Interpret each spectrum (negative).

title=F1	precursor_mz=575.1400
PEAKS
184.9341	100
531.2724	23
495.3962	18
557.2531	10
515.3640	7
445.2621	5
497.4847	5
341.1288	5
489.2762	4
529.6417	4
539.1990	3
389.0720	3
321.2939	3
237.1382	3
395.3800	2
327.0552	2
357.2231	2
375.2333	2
Best ion formula, uncertain: C27H27O14-. Much of the strong signal is not assigned to this ion. RT = 2682 s Collision energy 35.

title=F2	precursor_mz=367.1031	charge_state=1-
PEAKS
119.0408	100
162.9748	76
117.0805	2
Best ion formula, uncertain: C17H19O9-. A better scan would help confirm this. Much of the strong signal is not assigned to this ion. RT = 2699 s Collision energy 35.

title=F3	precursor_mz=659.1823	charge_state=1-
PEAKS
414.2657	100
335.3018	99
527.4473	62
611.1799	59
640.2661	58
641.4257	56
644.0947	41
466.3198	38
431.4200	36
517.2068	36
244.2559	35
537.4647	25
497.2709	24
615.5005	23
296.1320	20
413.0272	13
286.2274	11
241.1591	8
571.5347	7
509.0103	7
Best ion formula, uncertain: C28H35O18-. Much of the strong signal is not assigned to this ion. RT = 2701 s Collision energy 35.

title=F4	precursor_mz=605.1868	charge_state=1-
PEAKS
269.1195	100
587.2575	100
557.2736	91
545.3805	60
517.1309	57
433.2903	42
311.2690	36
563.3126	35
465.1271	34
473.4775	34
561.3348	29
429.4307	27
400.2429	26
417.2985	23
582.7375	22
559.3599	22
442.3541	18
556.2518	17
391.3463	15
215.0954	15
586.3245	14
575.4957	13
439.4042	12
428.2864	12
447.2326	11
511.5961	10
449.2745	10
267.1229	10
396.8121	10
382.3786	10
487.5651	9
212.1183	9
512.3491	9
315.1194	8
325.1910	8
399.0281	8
Best ion formula, uncertain: C29H33O14-. Much of the strong signal is not assigned to this ion. RT = 2716 s Collision energy 35.

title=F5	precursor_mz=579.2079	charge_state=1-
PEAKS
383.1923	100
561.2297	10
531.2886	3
Best ion formula, uncertain: C28H35O13-. RT = 2749 s Collision energy 35.

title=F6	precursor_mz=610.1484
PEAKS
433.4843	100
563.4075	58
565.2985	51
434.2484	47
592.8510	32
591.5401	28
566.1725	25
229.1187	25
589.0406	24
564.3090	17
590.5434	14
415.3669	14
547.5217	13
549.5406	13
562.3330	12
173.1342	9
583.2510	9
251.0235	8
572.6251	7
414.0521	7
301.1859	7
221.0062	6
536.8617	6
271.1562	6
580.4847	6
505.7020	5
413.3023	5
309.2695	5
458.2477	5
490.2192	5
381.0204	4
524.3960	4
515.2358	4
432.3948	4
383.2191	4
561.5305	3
Best ion formula, uncertain: C27H29O16-. What was isolated is the M+1 isotope of that ion. RT = 2750 s Collision energy 35.

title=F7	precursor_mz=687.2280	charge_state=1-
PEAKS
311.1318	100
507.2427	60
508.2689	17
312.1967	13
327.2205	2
Ranked ion formulas (unconfirmed): C26H45N2O15P2-, score 0.10. RT = 2784 s Collision energy 35.

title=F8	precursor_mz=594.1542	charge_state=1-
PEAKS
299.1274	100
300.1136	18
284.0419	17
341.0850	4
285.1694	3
Best ion formula, uncertain: C27H29O15-. What was isolated is the M+1 isotope of that ion. RT = 2805 s Collision energy 35.

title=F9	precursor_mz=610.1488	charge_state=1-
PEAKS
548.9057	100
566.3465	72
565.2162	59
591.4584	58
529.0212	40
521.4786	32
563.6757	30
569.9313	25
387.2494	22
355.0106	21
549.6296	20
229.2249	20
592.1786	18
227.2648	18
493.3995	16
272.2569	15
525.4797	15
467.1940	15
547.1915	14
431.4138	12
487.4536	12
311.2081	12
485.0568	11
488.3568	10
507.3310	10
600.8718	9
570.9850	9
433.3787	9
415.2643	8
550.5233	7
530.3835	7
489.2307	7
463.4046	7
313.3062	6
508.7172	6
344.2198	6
Best ion formula, uncertain: C27H29O16-. What was isolated is the M+1 isotope of that ion. RT = 2833 s Collision energy 35.

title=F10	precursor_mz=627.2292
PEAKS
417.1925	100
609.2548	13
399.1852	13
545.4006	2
Best ion formula, uncertain: C29H39O15-. RT = 2892 s Collision energy 35.
Peak assignments: 417.1925 C23H29O7-

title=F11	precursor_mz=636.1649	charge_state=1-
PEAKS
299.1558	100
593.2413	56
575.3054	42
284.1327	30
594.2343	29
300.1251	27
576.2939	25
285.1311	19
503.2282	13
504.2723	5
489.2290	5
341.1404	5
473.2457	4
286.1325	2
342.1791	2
Best ion formula, uncertain: C29H31O16-. What was isolated is the M+1 isotope of that ion. RT = 2918 s Collision energy 35.

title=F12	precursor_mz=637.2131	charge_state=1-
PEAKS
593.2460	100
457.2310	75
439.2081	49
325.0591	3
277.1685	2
Best ion formula, uncertain: C30H37O15-. A better scan would help confirm this. Much of the strong signal is not assigned to this ion. RT = 2997 s Collision energy 35.

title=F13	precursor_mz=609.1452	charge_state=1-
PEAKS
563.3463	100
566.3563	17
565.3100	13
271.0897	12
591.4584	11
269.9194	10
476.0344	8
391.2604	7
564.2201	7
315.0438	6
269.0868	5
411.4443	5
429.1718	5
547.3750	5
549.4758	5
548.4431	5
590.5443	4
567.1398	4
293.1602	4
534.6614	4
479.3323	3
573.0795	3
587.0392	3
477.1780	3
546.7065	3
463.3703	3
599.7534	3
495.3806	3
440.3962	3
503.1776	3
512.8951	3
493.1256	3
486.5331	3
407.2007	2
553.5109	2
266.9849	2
Best ion formula, uncertain: C27H29O16-. A better scan would help confirm this. Much of the strong signal is not assigned to this ion. RT = 3030 s Collision energy 35.

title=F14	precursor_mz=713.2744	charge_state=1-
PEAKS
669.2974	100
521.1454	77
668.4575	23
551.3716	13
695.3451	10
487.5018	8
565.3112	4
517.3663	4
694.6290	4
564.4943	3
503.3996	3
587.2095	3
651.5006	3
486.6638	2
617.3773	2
No confident match or formula. RT = 3097 s Collision energy 35.

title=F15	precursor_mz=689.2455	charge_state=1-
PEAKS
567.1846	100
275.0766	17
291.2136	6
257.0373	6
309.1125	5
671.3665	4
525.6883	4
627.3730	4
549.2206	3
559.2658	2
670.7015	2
Ranked ion formulas (unconfirmed): C26H47N2O15P2-, score 0.13. RT = 3109 s Collision energy 35.

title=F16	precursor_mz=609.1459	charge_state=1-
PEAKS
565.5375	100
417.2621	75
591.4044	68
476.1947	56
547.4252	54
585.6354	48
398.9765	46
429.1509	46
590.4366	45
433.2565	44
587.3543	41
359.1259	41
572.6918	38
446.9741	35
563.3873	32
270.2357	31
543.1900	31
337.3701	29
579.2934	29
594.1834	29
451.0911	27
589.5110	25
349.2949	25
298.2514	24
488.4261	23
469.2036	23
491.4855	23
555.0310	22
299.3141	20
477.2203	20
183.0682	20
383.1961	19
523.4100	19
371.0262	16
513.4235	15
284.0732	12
Composition C27H29O16-; not identified further. A better scan would help confirm this. Much of the strong signal is not assigned to this ion. RT = 3174 s Collision energy 35.

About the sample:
Listed for the study as a whole: Petroselinum crispum, blank sample
Mass spectrometer: LTQ-FT (Thermo Fisher Scientific)
Sample: tissue: root; treatment: cultivation shelf grown, 15N labeled; organism: Petroselinum crispum; cultivar: Paramount
Title: LC-MS analysis of parsley
